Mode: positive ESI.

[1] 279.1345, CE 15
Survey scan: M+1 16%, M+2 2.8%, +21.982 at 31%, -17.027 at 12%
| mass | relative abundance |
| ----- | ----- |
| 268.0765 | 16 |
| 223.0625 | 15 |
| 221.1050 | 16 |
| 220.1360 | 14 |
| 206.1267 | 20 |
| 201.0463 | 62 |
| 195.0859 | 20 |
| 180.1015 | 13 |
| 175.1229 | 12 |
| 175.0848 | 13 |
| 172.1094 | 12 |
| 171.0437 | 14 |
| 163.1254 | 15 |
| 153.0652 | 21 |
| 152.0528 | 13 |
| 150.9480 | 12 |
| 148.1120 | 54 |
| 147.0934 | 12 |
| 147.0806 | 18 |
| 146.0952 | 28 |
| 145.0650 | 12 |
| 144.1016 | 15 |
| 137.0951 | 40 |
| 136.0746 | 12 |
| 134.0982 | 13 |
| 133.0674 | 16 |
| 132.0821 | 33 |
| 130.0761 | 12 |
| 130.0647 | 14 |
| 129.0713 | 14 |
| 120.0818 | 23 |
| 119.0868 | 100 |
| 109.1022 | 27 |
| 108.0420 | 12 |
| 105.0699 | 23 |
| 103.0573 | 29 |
Ion formula probably C14H19N2O4+. The call may need more than this one scan. Retention 2.4 min.
Ranked candidates for C14H18N2O4 [M+H]+: tyrosyl-proline, NC(Cc1ccc(O)cc1)C(=O)N1CCCC1C(=O)O, p=30% | none of these, p=70%
Peak assignments: 180.1015: C10H14NO2+ (loss of C4H5NO2) | 175.1229: C11H15N2+ | 171.0437: C11H7O2+ | 153.0652: C7H9N2O2+ | 148.1120: C10H14N+ | 147.0806: C10H11O+ | 146.0952: C10H12N+ | 145.0650: C10H9O+ | 144.1016: C7H14NO2+ | 137.0951: C9H13O+ | 136.0746: C8H10NO+ | 132.0821: C9H10N+ | 130.0647: C9H8N+ | 129.0713: C10H9+ | 120.0818: C8H10N+ | 119.0868: C9H11+ | 109.1022: C8H13+ | 105.0699: C8H9+

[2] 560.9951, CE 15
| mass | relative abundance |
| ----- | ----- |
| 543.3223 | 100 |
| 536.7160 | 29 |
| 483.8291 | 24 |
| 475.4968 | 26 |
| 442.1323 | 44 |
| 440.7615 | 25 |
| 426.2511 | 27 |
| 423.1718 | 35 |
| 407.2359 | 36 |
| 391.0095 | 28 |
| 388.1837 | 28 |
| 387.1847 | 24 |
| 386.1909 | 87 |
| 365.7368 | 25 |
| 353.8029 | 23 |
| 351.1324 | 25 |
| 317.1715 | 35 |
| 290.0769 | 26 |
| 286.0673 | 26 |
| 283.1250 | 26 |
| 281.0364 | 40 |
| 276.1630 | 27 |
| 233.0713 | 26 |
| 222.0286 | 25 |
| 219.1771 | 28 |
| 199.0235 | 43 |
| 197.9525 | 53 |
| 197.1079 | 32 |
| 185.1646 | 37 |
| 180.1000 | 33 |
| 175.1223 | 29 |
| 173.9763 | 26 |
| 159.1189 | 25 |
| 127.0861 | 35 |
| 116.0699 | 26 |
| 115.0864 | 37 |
By mass alone: 116.0699 C5H10NO2+, 115.0864 C5H11N2O+. No confident formula. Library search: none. The spectrum may be mixed. Retention 3.0 min.

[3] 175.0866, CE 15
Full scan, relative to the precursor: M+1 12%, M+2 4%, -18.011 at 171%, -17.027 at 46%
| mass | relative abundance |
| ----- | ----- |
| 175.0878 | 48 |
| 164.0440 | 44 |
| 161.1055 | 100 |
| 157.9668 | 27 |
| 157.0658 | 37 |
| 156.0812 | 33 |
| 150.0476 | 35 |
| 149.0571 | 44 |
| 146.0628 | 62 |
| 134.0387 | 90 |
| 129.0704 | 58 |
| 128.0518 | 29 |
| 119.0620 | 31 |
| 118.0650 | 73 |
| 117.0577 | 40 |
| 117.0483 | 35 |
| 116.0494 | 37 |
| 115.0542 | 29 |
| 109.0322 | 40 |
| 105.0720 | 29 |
Ion formula probably C10H11N2O+. Another ion of the same compound would help confirm this. Much of the strong signal is not assigned to this ion. Retention 2.3 min.

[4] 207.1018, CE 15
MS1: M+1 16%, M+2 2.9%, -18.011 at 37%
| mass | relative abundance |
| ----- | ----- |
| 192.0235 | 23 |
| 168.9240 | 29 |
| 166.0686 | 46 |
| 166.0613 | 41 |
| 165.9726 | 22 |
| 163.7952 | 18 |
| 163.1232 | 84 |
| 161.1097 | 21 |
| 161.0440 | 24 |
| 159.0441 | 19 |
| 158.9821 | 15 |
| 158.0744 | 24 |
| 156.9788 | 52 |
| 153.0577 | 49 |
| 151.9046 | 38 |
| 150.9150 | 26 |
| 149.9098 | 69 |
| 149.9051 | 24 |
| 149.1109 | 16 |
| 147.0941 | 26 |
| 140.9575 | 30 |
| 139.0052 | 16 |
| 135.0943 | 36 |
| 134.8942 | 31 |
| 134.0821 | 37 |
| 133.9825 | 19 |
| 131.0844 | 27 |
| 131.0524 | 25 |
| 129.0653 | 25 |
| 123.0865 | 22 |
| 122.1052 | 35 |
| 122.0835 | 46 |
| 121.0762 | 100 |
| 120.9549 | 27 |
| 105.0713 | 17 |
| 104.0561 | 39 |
Ion formula probably C12H15O3+. This scan alone may not settle the call. Much of the strong signal is not assigned to this ion. Retention 3.6 min.

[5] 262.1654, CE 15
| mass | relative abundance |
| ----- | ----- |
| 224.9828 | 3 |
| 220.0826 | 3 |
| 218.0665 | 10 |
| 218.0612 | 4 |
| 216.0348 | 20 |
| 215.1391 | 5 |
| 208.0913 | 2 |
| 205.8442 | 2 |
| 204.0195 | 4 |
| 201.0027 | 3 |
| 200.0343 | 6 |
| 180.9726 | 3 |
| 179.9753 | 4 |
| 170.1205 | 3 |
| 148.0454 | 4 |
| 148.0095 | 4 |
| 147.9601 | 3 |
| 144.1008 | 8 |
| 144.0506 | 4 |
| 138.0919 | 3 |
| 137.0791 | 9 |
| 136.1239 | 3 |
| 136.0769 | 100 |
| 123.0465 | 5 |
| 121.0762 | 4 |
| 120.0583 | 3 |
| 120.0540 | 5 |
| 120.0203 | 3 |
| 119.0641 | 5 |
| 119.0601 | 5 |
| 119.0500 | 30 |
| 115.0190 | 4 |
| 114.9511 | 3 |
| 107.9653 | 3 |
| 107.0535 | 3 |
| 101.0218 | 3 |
Ion formula probably C12H24NO5+. The call may need more than this one scan. The spectrum may be mixed. Retention 1.1 min.
Peak assignments: 119.0500: C8H7O+

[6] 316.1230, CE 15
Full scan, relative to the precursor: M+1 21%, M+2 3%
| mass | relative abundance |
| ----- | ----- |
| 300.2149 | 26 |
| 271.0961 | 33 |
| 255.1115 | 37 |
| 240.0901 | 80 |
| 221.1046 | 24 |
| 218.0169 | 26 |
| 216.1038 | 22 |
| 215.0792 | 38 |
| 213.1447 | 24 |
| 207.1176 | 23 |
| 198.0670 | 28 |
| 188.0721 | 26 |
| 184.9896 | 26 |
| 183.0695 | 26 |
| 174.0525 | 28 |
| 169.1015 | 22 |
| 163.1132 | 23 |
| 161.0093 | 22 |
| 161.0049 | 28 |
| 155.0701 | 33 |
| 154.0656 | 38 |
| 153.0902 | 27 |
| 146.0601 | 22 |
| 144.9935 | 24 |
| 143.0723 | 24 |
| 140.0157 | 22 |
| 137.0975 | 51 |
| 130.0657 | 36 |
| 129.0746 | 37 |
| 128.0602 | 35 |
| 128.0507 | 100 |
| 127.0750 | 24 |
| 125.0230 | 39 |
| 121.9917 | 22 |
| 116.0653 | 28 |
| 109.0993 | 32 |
By mass alone: 169.1015 C13H13+, 137.0975 C9H13O+, 130.0657 C9H8N+, 128.0507 C9H6N+. Formula candidates: C14H22NO5S+ 0.09. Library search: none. Retention 2.4 min.

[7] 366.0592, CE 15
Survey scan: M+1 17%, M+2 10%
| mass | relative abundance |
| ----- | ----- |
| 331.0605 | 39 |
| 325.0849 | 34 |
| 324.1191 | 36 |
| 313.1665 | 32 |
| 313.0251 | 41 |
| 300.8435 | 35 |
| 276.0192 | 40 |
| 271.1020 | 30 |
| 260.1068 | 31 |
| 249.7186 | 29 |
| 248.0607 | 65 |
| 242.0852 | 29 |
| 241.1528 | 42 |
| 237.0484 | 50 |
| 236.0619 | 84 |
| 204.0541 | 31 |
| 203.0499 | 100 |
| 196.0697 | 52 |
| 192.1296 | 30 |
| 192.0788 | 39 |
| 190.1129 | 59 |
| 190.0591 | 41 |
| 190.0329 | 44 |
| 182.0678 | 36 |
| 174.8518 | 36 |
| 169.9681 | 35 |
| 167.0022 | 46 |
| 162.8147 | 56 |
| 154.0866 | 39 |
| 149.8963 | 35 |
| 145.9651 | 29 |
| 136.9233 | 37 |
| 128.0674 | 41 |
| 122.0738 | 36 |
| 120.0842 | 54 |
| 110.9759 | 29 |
Ion formula probably C14H17KNO8+. Another ion of the same compound would help confirm this. Much of the strong signal is not assigned to this ion. Retention 0.9 min.

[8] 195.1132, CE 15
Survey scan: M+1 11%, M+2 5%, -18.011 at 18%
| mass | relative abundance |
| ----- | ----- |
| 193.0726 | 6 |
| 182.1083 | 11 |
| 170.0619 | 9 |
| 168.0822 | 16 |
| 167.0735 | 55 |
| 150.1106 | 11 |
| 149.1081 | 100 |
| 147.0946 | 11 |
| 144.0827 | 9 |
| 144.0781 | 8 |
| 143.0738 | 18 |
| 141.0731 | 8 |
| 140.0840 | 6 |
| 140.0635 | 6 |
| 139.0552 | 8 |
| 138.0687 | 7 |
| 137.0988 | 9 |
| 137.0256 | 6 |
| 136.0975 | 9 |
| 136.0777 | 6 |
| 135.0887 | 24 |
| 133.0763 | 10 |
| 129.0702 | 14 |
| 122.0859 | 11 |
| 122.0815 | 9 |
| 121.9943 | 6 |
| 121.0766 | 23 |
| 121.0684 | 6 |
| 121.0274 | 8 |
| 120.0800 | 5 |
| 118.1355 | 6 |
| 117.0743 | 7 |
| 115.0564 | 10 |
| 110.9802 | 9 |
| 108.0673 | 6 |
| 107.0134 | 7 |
Ion formula probably C10H15N2O2+. Retention 2.6 min.

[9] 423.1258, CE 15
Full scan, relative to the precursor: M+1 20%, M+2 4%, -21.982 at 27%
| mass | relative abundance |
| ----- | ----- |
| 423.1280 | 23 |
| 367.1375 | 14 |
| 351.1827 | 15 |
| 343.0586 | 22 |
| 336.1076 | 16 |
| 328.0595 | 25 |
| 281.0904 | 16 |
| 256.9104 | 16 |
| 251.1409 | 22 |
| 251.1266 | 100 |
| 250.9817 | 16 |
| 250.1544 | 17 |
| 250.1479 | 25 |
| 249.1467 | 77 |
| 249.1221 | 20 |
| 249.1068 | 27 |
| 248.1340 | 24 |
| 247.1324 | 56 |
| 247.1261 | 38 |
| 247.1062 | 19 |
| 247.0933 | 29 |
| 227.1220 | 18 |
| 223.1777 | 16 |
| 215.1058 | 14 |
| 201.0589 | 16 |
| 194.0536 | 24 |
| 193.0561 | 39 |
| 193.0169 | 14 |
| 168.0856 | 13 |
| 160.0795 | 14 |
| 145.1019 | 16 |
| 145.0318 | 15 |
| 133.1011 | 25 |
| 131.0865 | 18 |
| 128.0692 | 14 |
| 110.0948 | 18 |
Neutral losses: C6H8O6 to 247.0933. By mass alone: 145.1019 C11H13+, 133.1011 C10H13+, 131.0865 C10H11+. No confident formula. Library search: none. Retention 3.4 min.

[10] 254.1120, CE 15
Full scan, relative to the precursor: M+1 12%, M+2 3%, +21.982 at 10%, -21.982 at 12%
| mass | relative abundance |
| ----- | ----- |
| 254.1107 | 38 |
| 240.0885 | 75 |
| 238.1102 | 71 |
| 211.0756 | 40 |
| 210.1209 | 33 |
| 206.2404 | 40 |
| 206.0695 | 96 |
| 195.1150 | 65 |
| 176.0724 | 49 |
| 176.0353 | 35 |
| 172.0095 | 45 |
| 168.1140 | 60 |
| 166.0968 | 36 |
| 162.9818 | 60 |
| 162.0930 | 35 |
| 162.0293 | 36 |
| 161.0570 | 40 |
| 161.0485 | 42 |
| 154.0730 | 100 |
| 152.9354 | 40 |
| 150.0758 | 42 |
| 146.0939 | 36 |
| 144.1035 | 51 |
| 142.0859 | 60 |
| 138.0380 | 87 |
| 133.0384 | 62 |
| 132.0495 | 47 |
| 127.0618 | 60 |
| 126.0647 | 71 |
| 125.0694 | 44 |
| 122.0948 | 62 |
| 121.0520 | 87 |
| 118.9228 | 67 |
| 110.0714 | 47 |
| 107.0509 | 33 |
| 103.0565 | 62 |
Neutral losses: C5H7NO3 to 125.0694. No confident formula. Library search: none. Retention 0.9 min.

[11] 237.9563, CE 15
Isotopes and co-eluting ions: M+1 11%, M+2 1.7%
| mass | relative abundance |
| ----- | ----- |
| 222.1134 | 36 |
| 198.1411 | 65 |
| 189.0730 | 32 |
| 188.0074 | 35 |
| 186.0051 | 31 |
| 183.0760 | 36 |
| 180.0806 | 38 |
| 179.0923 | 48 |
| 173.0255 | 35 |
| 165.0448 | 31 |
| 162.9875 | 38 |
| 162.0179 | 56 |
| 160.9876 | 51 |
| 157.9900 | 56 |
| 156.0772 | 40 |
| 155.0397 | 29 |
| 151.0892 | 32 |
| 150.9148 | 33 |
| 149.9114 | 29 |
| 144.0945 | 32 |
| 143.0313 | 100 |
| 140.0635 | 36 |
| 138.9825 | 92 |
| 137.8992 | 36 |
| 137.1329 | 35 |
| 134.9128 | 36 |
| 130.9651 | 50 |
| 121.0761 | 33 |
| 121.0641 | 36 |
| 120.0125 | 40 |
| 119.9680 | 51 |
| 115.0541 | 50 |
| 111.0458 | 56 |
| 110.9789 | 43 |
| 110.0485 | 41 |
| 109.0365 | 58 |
Neutral losses: HPO3 to 157.9900. No confident formula. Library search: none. Retention 3.9 min.

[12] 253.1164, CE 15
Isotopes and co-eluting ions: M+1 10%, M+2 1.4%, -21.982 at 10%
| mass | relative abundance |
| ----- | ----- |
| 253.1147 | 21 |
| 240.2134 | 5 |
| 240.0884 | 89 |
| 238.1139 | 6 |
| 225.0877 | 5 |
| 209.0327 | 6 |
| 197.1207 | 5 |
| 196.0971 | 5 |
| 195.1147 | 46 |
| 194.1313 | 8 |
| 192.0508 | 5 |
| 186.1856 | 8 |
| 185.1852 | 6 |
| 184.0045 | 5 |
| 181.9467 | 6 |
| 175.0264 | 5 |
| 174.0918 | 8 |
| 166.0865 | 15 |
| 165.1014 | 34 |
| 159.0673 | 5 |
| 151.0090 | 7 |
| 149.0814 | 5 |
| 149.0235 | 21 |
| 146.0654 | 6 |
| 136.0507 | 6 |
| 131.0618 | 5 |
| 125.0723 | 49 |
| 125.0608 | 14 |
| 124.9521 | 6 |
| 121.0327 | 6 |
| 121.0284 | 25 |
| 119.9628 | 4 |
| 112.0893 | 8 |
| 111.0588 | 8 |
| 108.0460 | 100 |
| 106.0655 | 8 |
By mass alone: 125.0723 C6H9N2O+, 125.0608 C7H9O2+. No confident formula. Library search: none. Retention 1.5 min.

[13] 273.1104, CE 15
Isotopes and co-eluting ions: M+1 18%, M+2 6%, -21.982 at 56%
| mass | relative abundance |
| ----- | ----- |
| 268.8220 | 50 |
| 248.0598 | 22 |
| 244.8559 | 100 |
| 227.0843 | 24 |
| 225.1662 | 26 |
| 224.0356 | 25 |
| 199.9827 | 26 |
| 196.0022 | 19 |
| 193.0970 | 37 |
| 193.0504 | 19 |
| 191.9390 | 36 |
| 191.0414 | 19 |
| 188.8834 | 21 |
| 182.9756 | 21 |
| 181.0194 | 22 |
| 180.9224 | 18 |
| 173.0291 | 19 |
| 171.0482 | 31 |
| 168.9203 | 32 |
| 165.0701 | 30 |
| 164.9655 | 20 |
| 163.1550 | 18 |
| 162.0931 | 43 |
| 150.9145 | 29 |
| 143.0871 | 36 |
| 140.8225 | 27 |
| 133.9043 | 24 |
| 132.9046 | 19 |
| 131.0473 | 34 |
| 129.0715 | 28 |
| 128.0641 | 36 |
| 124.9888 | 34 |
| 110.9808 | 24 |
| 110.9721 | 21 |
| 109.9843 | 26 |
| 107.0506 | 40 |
No confident formula. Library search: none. Retention 4.6 min.

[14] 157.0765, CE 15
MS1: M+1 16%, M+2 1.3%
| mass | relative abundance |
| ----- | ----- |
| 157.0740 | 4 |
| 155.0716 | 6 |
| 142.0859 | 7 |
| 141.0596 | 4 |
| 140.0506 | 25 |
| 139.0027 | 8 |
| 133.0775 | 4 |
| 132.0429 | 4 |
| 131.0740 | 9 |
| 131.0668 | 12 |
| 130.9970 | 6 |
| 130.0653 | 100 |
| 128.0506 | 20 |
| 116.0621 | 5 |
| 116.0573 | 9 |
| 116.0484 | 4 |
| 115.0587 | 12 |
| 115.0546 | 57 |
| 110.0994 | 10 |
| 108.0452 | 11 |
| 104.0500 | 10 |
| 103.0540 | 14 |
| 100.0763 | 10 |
C10H9N2+; most likely C10H8N2 as [M+H]+. No structure assigned. Retention 1.5 min.
Ranked candidates for C10H8N2 [M+H]+: 4,4'-Bipyridine, c1cc(-c2ccncc2)ccn1, p=43% | 5,9-diazatricyclo[6.3.1.02,6]dodeca-1,3,6,8,10-pentaene, C1=CC2=c3cc[nH]c3=CC(=N1)C2, p=5% | none of these, p=52%
Peak assignments: 140.0506: C10H6N+ (loss of NH3) | 130.0653: C9H8N+ (loss of HCN) | 128.0506: C9H6N+ (loss of CH3N) | 116.0484: C8H6N+ (loss of C2H3N) | 115.0546: C9H7+ (loss of CH2N2) | 104.0500: C7H6N+ (loss of C3H3N) | 103.0540: C8H7+ (loss of C2H2N2)

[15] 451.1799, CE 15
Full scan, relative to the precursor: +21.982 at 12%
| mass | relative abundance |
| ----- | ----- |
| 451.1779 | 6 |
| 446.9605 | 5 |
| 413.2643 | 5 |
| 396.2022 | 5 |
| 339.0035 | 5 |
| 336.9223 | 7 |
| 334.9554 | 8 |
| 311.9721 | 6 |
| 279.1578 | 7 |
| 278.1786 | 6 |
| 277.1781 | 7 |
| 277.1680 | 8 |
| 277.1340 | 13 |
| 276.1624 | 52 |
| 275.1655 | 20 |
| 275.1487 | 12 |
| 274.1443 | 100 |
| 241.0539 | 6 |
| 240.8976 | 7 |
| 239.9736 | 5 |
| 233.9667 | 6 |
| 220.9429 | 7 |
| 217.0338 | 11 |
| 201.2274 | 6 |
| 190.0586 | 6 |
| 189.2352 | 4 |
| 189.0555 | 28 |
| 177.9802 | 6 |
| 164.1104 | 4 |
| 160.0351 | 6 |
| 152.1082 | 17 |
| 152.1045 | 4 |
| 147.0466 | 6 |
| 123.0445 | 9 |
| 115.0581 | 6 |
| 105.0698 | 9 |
C22H28NO9+; most likely C22H27NO9 as [M+H]+. No structure assigned. What was isolated is the M+1 isotope of that ion. Retention 4.9 min.

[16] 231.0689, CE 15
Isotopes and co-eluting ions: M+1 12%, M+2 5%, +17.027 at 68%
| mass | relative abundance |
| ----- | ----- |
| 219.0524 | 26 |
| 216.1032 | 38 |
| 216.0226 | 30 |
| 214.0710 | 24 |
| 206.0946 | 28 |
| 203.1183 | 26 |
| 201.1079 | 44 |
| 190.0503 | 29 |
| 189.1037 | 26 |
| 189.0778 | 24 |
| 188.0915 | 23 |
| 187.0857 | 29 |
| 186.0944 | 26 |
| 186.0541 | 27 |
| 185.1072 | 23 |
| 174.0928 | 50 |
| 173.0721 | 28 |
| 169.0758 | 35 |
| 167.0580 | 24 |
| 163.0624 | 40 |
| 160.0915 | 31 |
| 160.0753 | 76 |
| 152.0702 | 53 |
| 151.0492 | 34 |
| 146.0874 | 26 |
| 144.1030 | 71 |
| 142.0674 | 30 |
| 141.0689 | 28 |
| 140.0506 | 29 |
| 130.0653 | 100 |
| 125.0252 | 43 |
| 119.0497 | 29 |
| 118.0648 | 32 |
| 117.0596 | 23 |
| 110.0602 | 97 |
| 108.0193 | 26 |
By mass alone: 130.0653 C9H8N+. No confident formula. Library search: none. Retention 1.8 min.

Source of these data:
Acquired on: Waters SYNAPT G2-S
